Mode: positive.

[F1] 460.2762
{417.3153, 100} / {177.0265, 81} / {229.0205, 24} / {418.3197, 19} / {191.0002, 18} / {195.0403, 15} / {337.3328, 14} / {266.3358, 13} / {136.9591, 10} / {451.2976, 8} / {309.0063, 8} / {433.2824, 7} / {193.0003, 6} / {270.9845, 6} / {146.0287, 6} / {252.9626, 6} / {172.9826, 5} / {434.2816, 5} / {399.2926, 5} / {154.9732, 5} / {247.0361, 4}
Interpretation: The ion is C21H44NNaO6P+. This scan alone may not settle the call. Much of the strong signal is not assigned to this ion. Eluted at 402 s.

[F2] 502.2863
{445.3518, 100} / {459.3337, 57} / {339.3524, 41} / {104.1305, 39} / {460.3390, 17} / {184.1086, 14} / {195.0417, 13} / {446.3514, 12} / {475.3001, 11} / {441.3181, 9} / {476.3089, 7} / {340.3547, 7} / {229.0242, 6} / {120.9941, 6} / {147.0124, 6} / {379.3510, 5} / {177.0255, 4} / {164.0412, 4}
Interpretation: The ion is C23H46NNaO7P+. This scan alone may not settle the call. Much of the strong signal is not assigned to this ion. Eluted at 402 s.

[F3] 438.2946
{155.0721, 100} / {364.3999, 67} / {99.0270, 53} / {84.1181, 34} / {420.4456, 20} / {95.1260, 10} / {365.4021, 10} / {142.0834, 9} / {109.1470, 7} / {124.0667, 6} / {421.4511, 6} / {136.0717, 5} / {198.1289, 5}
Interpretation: The ion is C21H45NO6P+. This scan alone may not settle the call. Much of the strong signal is not assigned to this ion. Eluted at 403 s.

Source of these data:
Organism: Mus musculus
Acquired on: maXis 4G
Preparation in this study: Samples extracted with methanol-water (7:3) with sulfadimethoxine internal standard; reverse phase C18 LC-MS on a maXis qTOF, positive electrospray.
Material: stomach
Treatment: PLT bile acid gavage
Extract: methanol-water (7:3)
Study: Bile acids gavage experiment
